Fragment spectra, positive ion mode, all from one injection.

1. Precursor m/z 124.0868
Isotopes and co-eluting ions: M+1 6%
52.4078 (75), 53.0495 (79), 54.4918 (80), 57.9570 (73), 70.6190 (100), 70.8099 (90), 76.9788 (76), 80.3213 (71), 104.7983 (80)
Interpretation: Tentative composition C6H10N3+. Much of the strong signal is not assigned to this ion. It comes off at 15.2 min. Collision energy 30.

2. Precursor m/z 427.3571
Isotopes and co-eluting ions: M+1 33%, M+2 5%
55.0549 (5, C4H7+), 57.0706 (5, C4H9+), 68.0796 (4), 69.0704 (30, C5H9+), 81.0702 (7, C6H9+), 83.0859 (10, C6H11+), 95.0856 (5, C7H11+), 97.1012 (6, C7H13+), 109.1013 (4, C8H13+), 137.0960 (4), 149.0964 (8, C10H13O+), 163.1118 (6, C11H15O+), 165.0911 (100, C10H13O2+), 166.0940 (5), 177.0909 (5, C11H13O2+), 191.1069 (6, C12H15O2+), 203.1067 (6, C13H15O2+), 205.1225 (13, C13H17O2+), 219.1380 (3), 427.3570 (23, C29H47O2+ (precursor))
Interpretation: Ion C29H47O2+, likely [M+H]+ of C29H46O2; structure open. Class: Prenol lipids. Confidence 0.84. It comes off at 15.3 min. Collision energy 30.
Candidates for C29H46O2 [M+H]+, with the chance of each: CC(C)=CCCC(C)=CCCC(C)CCCC1(C)CCc2c(C)c(O)c(C)c(C)c2O1: 49% | none of these: 51%

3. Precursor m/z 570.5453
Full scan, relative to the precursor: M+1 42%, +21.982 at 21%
60.0450 (17, C2H6NO+), 69.0703 (7, C5H9+), 81.0700 (10, C6H9+), 83.0859 (6, C6H11+), 95.0853 (7, C7H11+), 97.1010 (7, C7H13+), 109.1012 (6, C8H13+), 154.8860 (5), 266.2844 (18, C18H36N+), 284.2949 (37, C18H38NO+), 495.0657 (7), 534.5259 (18, C35H68NO2+), 535.5242 (6), 552.5349 (98, C35H70NO3+), 553.5376 (20), 570.5463 (100, C35H72NO4+ (precursor))
Interpretation: Tentatively the lipid Cer 35:0;O3 (C35H71NO4, [M+H]+). Confidence 0.51. It comes off at 17.5 min. Collision energy 30.

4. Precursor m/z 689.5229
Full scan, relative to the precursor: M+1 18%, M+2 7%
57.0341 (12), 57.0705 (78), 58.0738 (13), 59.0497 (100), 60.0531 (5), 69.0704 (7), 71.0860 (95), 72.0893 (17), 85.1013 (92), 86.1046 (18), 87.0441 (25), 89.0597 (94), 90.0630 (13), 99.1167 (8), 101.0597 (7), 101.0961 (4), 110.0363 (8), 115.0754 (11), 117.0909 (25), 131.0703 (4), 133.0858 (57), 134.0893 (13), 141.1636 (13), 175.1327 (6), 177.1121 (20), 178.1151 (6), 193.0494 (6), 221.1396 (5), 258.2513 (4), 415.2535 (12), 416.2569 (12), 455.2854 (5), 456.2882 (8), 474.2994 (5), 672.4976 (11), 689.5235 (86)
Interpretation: [M+NH4]+ of C34H70O12; a weak lead is CCCCCCCCCCCCOCCOCCOCCOCCOCCOCCOCCOCCOCCOCCOCCO or something close to it. Class: Organooxygen compounds. What was isolated is the M+1 isotope of that ion. Confidence 0.50. It comes off at 14.3 min. Collision energy 30.

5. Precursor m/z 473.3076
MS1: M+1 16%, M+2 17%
51.9301 (1), 57.0702 (1, C4H9+), 59.0497 (2, C3H7O+), 89.0597 (1, C4H9O2+), 133.0859 (1), 231.0840 (4, C8H16NaO6+), 341.2299 (1, C17H34NaO5+), 385.2537 (1), 415.3030 (2, C21H44NaO6+), 429.2821 (2, C21H42NaO7+), 473.3081 (100, C23H46NaO8+ (precursor))
Interpretation: Ion C23H46NaO8+, likely [M+Na]+ of C23H46O8; structure open. Another ion of the same compound would help confirm this. Confidence 0.83. It comes off at 13.9 min. Collision energy 30.

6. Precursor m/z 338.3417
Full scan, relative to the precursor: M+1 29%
57.0705 (27, C4H9+), 67.0547 (13, C5H7+), 69.0704 (26, C5H9+), 71.0858 (22, C5H11+), 81.0698 (18, C6H9+), 83.0857 (40, C6H11+), 85.1015 (15, C6H13+), 93.1255 (12), 95.0854 (21, C7H11+), 97.1010 (24, C7H13+), 114.0911 (14, C6H12NO+), 121.1011 (25, C9H13+), 194.7975 (12), 297.7241 (13), 321.3156 (18, C22H41O+), 338.3419 (100, C22H44NO+ (precursor))
Interpretation: Tentatively the lipid FA 22:1 amide (C22H43NO, [M+H]+). Confidence 0.54. It comes off at 16.6 min. Collision energy 30.

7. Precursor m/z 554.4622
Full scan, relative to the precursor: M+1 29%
57.0342 (10, C3H5O+), 57.0705 (63, C4H9+), 59.0498 (100, C3H7O+), 69.0704 (7, C5H9+), 71.0861 (77, C5H11+), 71.9848 (4), 83.0858 (5, C6H11+), 85.1014 (90, C6H13+), 87.0440 (5, C4H7O2+), 89.0598 (34), 99.1170 (8, C7H15+), 101.0591 (5, C5H9O2+), 101.0961 (13, C6H13O+), 103.0756 (7, C5H11O2+), 107.0704 (6, C4H11O3+), 115.0755 (7, C6H11O2+), 117.0910 (29, C6H13O2+), 131.1068 (5, C7H15O2+), 139.1477 (4, C10H19+), 141.1636 (27, C10H21+), 142.1669 (4), 147.1016 (10, C7H15O3+), 149.8244 (4), 150.1030 (3), 175.1326 (4), 199.2058 (8, C13H27O+), 205.1437 (11, C10H21O4+), 218.7874 (3), 223.1531 (4, C10H23O5+), 257.2467 (12, C16H33O2+), 263.1872 (8), 281.1965 (5, C13H29O6+), 537.4390 (20), 554.4587 (21, C29H64NO8+ (precursor))
Interpretation: Ion C29H64NO8+, likely [M+NH4]+ of C29H60O8; structure open. Confidence 0.77. It comes off at 15.4 min. Collision energy 30.
Candidates for C29H60O8 [M+NH4]+, with the chance of each: CCCCCCCCCCCCOCC(C)OCC(C)OCC(C)OCCOCCOCCOCCO: 10% | CCCCCCCCCCOCC(C)OCC(C)OCC(C)OCC(C)OCC(C)OCCOCCO (in silico): 4% | CCCCCCCCCCOCC(C)OCC(C)OCC(C)OCCOCCOCCOCCOCC (in silico): 3% | none of these: 83%

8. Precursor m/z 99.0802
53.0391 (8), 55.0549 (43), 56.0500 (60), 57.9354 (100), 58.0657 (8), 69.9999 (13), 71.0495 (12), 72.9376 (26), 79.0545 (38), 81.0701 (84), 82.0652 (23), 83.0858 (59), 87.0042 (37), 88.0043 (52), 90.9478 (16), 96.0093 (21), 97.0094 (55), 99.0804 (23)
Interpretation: Ion C6H11O+, likely [M+H]+ of C6H10O; structure open. The spectrum may be mixed. It comes off at 18.3 min. Collision energy 30.

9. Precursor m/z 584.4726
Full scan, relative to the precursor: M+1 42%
57.0341 (11, C3H5O+), 57.0705 (27, C4H9+), 59.0498 (89, C3H7O+), 64.9382 (4), 64.9417 (5), 69.0702 (4, C5H9+), 71.0860 (42, C5H11+), 72.0894 (5), 73.0288 (12, C3H5O2+), 85.1014 (39, C6H13+), 87.0442 (24, C4H7O2+), 88.0759 (5), 89.0598 (40, C4H9O2+), 99.1168 (6, C7H15+), 101.0597 (17, C5H9O2+), 103.0389 (6, C4H7O3+), 103.0755 (5, C5H11O2+), 110.0363 (6), 115.0753 (13, C6H11O2+), 117.0909 (20, C6H13O2+), 131.0704 (4, C6H11O3+), 133.0859 (27), 141.1639 (9, C10H21+), 149.0237 (3), 175.1330 (7, C9H19O3+), 177.1123 (16, C8H17O4+), 193.0491 (4), 235.1537 (3), 256.2634 (16, C16H34NO+), 283.1757 (6, C12H27O7+), 300.2902 (4, C18H38NO2+), 311.2950 (7, C20H39O2+), 341.2183 (12, C15H33O8+), 517.3710 (6), 539.4159 (6, C28H59O9+), 584.4722 (100, C30H66NO9+ (precursor))
Interpretation: [M+NH4]+ of C30H62O9; a weak lead is CCCCCCCCCCCCCCOCCOCCOCCOCCOCCOCCOCCOCCO or something close to it. Confidence 0.51. It comes off at 14.2 min. Collision energy 30.
Candidates for C30H62O9 [M+NH4]+, with the chance of each: CCCCCCCCCCCCOCC(C)OCC(C)OCCOCCOCCOCCOCCOCCO: 10% | CCCCCCCCCCOCC(C)OCC(C)OCC(C)OCC(C)OCCOCCOCCOCCO (in silico): 6% | CCCCCCCCCCCCCCOCCOCCOCCOCCOCCOCCOCCOCCO: 5% | none of these: 79%

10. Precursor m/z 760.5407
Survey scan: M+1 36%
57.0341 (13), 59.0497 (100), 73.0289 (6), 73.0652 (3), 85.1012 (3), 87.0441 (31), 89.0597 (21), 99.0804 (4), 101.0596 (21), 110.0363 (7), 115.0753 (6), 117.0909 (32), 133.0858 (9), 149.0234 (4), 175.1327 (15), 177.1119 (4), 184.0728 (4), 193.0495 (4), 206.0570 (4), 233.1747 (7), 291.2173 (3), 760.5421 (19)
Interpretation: Small ions: 117.0909 C6H13O2+, 115.0753 C6H11O2+, 101.0596 C5H9O2+, 89.0597 C4H9O2+, 87.0441 C4H7O2+, 73.0289 C3H5O2+, 59.0497 C3H7O+, 57.0341 C3H5O+. No formula scored well. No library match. It comes off at 13.8 min. Collision energy 30.

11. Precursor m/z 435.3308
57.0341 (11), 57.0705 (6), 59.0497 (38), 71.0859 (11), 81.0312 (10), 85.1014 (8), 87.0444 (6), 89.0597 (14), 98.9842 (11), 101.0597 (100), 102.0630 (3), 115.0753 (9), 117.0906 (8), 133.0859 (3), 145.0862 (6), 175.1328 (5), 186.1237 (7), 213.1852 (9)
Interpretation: Formula candidates: C23H47O7+ (81% of fragment height). The first would be C23H46O7 as [M+H]+. Assuming C23H47O7+: fragment formulas: 213.1852 C13H25O2+, 175.1328 C9H19O3+, 145.0862 C7H13O3+, 117.0906 C6H13O2+, 115.0753 C6H11O2+, 101.0597 C5H9O2+, 89.0597 C4H9O2+, 87.0444 C4H7O2+, 85.1014 C6H13+, 71.0859 C5H11+, 59.0497 C3H7O+, 57.0705 C4H9+, 57.0341 C3H5O+. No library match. The spectrum may be mixed. It comes off at 14.0 min. Collision energy 30.

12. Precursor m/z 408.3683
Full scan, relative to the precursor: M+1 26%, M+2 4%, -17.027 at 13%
57.0706 (3), 67.9068 (16), 71.0861 (3), 85.1017 (4), 89.0598 (55), 107.0703 (6, C4H11O3+), 133.0858 (23), 151.0966 (5, C6H15O4+), 177.1123 (4), 195.1226 (100, C8H19O5+), 196.1265 (5), 391.3430 (4, C22H47O5+)
Interpretation: [M+NH4]+ of C22H46O5; a weak lead is 2-[2-[2-(2-tetradecoxyethoxy)ethoxy]ethoxy]ethanol, CCCCCCCCCCCCCCOCCOCCOCCOCCO or something close to it. Class: Organooxygen compounds. Confidence 0.62. It comes off at 15.1 min. Collision energy 30.
Candidates for C22H46O5 [M+NH4]+, with the chance of each: 2-[2-[2-(2-tetradecoxyethoxy)ethoxy]ethoxy]ethanol, CCCCCCCCCCCCCCOCCOCCOCCOCCO: 62% | none of these: 38%

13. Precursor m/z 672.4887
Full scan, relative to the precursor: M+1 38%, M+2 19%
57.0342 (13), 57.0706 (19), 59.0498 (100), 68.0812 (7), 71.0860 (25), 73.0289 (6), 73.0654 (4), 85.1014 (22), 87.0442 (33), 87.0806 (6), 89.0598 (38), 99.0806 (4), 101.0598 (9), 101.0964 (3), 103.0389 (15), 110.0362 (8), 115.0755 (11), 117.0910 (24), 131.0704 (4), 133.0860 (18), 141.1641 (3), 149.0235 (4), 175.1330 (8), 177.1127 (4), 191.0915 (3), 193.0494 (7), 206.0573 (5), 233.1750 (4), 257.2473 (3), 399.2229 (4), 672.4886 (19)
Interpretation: Formula candidates: C33H70NO12+ (87% of fragment height). The first would be C33H66O12 as [M+NH4]+. Assuming C33H70NO12+: fragments: 193.0494 C10H9O4+, 177.1127 C8H17O4+, 175.1330 C9H19O3+, 149.0235 C8H5O3+, 131.0704 C6H11O3+, 117.0910 C6H13O2+, 115.0755 C6H11O2+, 103.0389 C4H7O3+, 101.0598 C5H9O2+, 89.0598 C4H9O2+, 87.0806 C5H11O+, 87.0442 C4H7O2+, 85.1014 C6H13+, 73.0289 C3H5O2+, 71.0860 C5H11+, 59.0498 C3H7O+, 57.0706 C4H9+, 57.0342 C3H5O+. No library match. It comes off at 14.4 min. Collision energy 30.

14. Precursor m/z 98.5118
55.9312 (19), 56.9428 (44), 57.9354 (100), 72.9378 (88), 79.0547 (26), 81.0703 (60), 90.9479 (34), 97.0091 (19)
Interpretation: No formula scored well. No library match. It comes off at 14.3 min. Collision energy 30.

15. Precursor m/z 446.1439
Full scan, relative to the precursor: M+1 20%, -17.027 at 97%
59.0497 (6, C3H7O+), 68.0389 (6), 69.0340 (3), 107.0852 (5, C8H11+), 119.0854 (85, C9H11+), 135.0802 (24, C9H11O+), 147.1167 (9, C11H15+), 149.0233 (12, C8H5O3+), 193.0495 (22, C10H9O4+), 201.0462 (19), 237.0759 (3), 281.1380 (5), 341.0668 (7, C18H13O7+), 359.0756 (5, C18H15O8+), 385.0911 (30, C20H17O8+), 386.0957 (3), 415.2113 (19), 429.1176 (100, C22H21O9+), 430.1213 (11)
Interpretation: Tentative composition C22H24NO9+. Another ion of the same compound would help confirm this. Confidence 0.87. It comes off at 12.8 min. Collision energy 30.

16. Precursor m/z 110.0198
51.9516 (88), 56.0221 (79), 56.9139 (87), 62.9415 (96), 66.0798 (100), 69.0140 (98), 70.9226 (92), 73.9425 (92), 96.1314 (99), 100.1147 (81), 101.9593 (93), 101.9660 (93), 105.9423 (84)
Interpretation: Reads as inorganic or metal-containing ion. Confidence 0.65. It comes off at 19.9 min. Collision energy 30.

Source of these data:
MS platform: Thermo Scientific Q Exactive Plus
